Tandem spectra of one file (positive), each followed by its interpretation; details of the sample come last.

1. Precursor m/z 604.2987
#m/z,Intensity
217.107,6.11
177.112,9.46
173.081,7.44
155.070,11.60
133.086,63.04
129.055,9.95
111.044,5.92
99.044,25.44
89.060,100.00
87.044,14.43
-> Small ions: 173.081 C8H13O4+, 155.070 C8H11O3+, 133.086 C6H13O3+, 129.055 C6H9O3+, 111.044 C6H7O2+, 99.044 C5H7O2+, 89.060 C4H9O2+, 87.044 C4H7O2+. No confident formula. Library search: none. Retention time: 2.6 min.

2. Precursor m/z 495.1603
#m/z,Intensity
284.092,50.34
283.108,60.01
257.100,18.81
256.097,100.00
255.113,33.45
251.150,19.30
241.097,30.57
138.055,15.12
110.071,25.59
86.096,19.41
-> Tentative composition C22H27N2O11+. Estimated probability 0.54. Retention time: 2.7 min.
Peak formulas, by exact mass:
86.096 = C5H12N+
138.055 = C7H8NO2+
241.097 = C14H13N2O2+
255.113 = C15H15N2O2+
256.097 = C15H14NO3+
283.108 = C16H15N2O3+
284.092 = C16H14NO4+

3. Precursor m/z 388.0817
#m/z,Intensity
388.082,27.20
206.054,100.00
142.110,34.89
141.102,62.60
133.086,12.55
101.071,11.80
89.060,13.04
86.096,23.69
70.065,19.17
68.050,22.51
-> Small ions: 141.102 C7H13N2O+, 133.086 C6H13O3+, 101.071 C4H9N2O+, 89.060 C4H9O2+, 86.096 C5H12N+, 70.065 C4H8N+, 68.050 C4H6N+. Ranked ion formulas (unconfirmed): C15H14N7O4S+, score 0.08. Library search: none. Retention time: 2.7 min.

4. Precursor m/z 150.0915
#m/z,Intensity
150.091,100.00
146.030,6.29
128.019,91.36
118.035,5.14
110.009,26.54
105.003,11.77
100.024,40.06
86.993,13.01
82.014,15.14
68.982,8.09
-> Tentative composition C9H12NO+. This ion alone may not settle the call. Much of the strong signal is not assigned to this ion. Retention time: 2.7 min.

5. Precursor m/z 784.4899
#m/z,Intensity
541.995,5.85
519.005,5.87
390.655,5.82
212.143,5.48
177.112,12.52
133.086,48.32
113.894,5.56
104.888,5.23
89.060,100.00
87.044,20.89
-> [M+NH4]+ of C34H70O18, probably HO-PEG17-OH, OCCOCCOCCOCCOCCOCCOCCOCCOCCOCCOCCOCCOCCOCCOCCOCCOCCO. Likely class: Organooxygen compounds. Estimated probability 0.85. Retention time: 3.0 min.
Peak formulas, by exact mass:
87.044 = C4H7O2+
89.060 = C4H9O2+ (*CCOCCO)
133.086 = C6H13O3+ (*CCOCCOCCO)
177.112 = C8H17O4+ (*CCOCCOCCOCCO)
212.143 = C15H18N+
Possible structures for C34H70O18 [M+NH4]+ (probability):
HO-PEG17-OH, OCCOCCOCCOCCOCCOCCOCCOCCOCCOCCOCCOCCOCCOCCOCCOCCOCCO (0.85)
none of these (0.15)

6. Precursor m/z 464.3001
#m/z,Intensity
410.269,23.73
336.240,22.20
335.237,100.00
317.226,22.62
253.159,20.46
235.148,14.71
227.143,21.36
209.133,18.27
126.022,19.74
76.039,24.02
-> Tentatively 7-oxo-glycodeoxycholate, CC(CCC(=O)NCC(=O)O)C1CCC2C3C(=O)CC4CC(O)CCC4(C)C3CC(O)C12C or a related isomer (C26H41NO6, [M+H]+). Likely class: Steroids and steroid derivatives. Estimated probability 0.50. Retention time: 3.7 min.
Peak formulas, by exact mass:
76.039 = C2H6NO2+
209.133 = C16H17+
227.143 = C16H19O+
235.148 = C18H19+
253.159 = C18H21O+
317.226 = C24H29+
335.237 = C24H31O+
410.269 = C26H36NO3+ (loss of 3 H2O)
Possible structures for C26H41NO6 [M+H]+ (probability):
7-oxo-glycodeoxycholate, CC(CCC(=O)NCC(=O)O)C1CCC2C3C(=O)CC4CC(O)CCC4(C)C3CC(O)C12C (0.43)
none of these (0.57)

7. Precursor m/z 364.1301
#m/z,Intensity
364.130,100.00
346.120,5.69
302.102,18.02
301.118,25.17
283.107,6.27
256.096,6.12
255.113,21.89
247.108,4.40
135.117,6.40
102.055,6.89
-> Tentative composition C17H19FN3O5+. This ion alone may not settle the call. Estimated probability 0.51. Retention time: 3.0 min.
Peak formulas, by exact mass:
102.055 = C4H8NO2+
135.117 = C10H15+
247.108 = C13H15N2O3+
255.113 = C15H15N2O2+
256.096 = C15H14NO3+
283.107 = C16H15N2O3+ (loss of CH4FNO2)
301.118 = C16H17N2O4+ (loss of CH2FNO)
302.102 = C16H16NO5+ (loss of CH3FN2)
346.120 = C17H17FN3O4+ (loss of H2O)
364.130 = C17H19FN3O5+ precursor

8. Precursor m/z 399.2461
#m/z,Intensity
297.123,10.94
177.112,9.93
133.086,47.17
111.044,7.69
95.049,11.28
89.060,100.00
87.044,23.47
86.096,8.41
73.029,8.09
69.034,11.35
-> Small ions: 133.086 C6H13O3+, 111.044 C6H7O2+, 95.049 C6H7O+, 89.060 C4H9O2+, 87.044 C4H7O2+, 86.096 C5H12N+, 73.029 C3H5O2+, 69.034 C4H5O+. No confident formula. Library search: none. Retention time: 2.9 min.

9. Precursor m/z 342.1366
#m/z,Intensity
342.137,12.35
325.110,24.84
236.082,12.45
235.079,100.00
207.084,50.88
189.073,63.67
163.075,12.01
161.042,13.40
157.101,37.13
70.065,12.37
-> Likely formula C16H23NO5S ([M+H]+, ion C16H24NO5S+). Estimated probability 0.83. Retention time: 2.6 min.
Peak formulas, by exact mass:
70.065 = C4H8N+
157.101 = C12H13+
161.042 = C10H9S+
163.075 = C10H11O2+
189.073 = C12H13S+
207.084 = C12H15OS+
235.079 = C13H15O2S+
325.110 = C16H21O5S+ (loss of NH3)
342.137 = C16H24NO5S+ precursor

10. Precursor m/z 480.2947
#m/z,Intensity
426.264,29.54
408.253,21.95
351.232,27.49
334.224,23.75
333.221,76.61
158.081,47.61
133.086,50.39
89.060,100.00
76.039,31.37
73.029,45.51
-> Tentative composition C26H42NO7+. Estimated probability 0.80. Retention time: 3.5 min.
Peak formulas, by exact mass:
73.029 = C3H5O2+
76.039 = C2H6NO2+
158.081 = C7H12NO3+
333.221 = C24H29O+
351.232 = C24H31O2+
408.253 = C26H34NO3+ (loss of H8O4)
426.264 = C26H36NO4+ (loss of 3 H2O)

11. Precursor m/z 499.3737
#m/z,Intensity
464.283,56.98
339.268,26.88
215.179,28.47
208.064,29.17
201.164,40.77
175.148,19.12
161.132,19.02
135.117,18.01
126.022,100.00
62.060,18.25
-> Small ions: 161.132 C12H17+, 135.117 C10H15+, 62.060 C2H8NO+. No confident formula. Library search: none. Retention time: 4.0 min.

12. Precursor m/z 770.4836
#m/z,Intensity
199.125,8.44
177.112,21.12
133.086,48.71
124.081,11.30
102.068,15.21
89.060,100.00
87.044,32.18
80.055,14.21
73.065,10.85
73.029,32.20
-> Small ions: 133.086 C6H13O3+, 89.060 C4H9O2+, 87.044 C4H7O2+, 73.065 C4H9O+, 73.029 C3H5O2+. No confident formula. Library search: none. Retention time: 4.0 min.

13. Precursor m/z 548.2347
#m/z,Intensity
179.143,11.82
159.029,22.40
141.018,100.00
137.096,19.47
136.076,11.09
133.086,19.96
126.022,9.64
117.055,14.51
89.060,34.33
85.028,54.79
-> Small ions: 159.029 C6H7O5+, 141.018 C6H5O4+, 137.096 C9H13O+, 136.076 C8H10NO+, 133.086 C6H13O3+, 117.055 C5H9O3+, 89.060 C4H9O2+, 85.028 C4H5O2+. No confident formula. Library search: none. Retention time: 3.4 min.

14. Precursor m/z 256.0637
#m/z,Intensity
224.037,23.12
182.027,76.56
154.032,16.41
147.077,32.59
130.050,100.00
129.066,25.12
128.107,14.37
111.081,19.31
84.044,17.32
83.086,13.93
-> Tentative composition C11H14NO4S+. Estimated probability 0.68. Retention time: 2.6 min.
Peak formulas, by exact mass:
83.086 = C6H11+
84.044 = C4H6NO+
111.081 = C7H11O+
130.050 = C5H8NO3+
154.032 = C7H8NOS+
182.027 = C8H8NO2S+ (loss of C3H6O2)
224.037 = C10H10NO3S+ (loss of CH4O)

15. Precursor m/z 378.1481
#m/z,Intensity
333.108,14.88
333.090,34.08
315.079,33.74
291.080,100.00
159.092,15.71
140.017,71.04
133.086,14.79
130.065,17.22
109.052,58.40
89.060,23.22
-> Tentative composition C18H24N3O4S+. Estimated probability 0.55. Retention time: 2.7 min.
Peak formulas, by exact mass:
109.052 = C6H7NO+•
130.065 = C9H8N+
140.017 = C6H6NOS+
159.092 = C10H11N2+
291.080 = C14H15N2O3S+ (loss of C4H9NO)
315.079 = C16H15N2O3S+ (loss of C2H9NO)
333.090 = C16H17N2O4S+ (loss of C2H7N)

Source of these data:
Sample origin: Homo sapiens
Instrument: Q Exactive
Preparation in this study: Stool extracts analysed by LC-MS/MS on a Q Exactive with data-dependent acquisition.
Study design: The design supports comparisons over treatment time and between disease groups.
Sample metadata: time: week 0; clinical group: Crohn's disease; material: feces
Title: Untargeted Metabolomics Samples UCSD
Accession: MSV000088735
